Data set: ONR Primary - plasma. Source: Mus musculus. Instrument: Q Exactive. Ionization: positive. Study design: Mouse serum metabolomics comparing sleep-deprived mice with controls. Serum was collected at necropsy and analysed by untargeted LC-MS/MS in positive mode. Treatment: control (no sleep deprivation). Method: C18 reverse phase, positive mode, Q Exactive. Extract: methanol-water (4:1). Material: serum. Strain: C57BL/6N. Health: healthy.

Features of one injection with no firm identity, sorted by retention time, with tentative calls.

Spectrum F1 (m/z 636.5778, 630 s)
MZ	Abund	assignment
57.070	73.6	C4H9+
59.050	13.8	C3H7O+
69.070	9.3	C5H9+
71.086	47.0	C5H11+
85.101	16.1	C6H13+
89.060	100.0
115.964	9.8
117.091	10.4	C6H13O2+
133.086	28.5
177.113	10.4
Tentatively CCCCCCCCCCCCOCCOCCOCCOCCOCCOCCOCCCCCCCCCCCC or a related isomer (C36H74O7, [M+NH4]+). Estimated probability 0.50.
Candidates for C36H74O7 [M+NH4]+, with the chance of each: CCCCCCCCCCCCOCCOCCOCCOCCOCCOCCOCCCCCCCCCCCC, p=0.34 | CCCCCCCCCCCCCCCCOCCOCCOCCOCCOCCOCCOCCCCCCCC, p=0.27 | CCCCCCCCCCCCCCCCCCOCCOCCOCCOCCOCCOCCOCCCCCC, p=0.08 | none of these, p=0.31

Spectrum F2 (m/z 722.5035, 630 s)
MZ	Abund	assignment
57.070	5.4	C4H9+
59.050	13.1	C3H7O+
69.070	3.6
71.086	9.6	C5H11+
83.086	3.9
87.044	2.9
89.060	16.3	C4H9O2+
133.086	15.1
309.278	100.0	C20H37O2+
310.282	8.8
Tentative composition C37H72NO12+. Estimated probability 0.51.
Candidates for C37H68O12 [M+NH4]+, with the chance of each: CCCCCCCCCc1ccc(OCCOCCOCCOCCOCCOCCOCCOCCOCCOCCOCCO)cc1, p=0.16 | none of these, p=0.84

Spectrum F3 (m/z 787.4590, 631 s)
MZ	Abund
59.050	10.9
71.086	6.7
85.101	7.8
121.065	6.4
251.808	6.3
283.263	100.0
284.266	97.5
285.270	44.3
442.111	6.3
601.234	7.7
Fragments with one fitting formula: 121.065 C8H9O+, 85.101 C6H13+, 71.086 C5H11+, 59.050 C3H7O+.

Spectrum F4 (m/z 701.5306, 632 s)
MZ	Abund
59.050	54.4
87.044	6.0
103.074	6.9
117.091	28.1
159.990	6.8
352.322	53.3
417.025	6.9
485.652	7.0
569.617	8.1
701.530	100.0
Fragments with one fitting formula: 117.091 C6H13O2+, 87.044 C4H7O2+, 59.050 C3H7O+.

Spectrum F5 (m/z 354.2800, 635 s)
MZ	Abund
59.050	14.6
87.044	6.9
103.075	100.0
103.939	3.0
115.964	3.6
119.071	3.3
Fragments with one fitting formula: 103.075 C5H11O2+, 87.044 C4H7O2+, 59.050 C3H7O+.

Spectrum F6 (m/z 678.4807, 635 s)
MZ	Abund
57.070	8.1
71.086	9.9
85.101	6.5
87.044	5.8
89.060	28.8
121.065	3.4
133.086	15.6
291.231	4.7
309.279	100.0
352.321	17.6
Fragments with one fitting formula: 89.060 C4H9O2+, 87.044 C4H7O2+, 85.101 C6H13+, 71.086 C5H11+, 57.070 C4H9+. Possible markers: 89.060 (polyethylene glycol unit).

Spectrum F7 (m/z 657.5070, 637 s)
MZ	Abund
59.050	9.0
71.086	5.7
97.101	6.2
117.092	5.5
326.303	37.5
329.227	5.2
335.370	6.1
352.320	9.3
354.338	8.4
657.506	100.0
Fragments with one fitting formula: 97.101 C7H13+, 71.086 C5H11+, 59.050 C3H7O+.

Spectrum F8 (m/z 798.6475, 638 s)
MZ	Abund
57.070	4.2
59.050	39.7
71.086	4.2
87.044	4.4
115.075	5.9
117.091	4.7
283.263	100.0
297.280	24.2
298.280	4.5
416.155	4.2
Fragments with one fitting formula: 115.075 C6H11O2+, 59.050 C3H7O+.
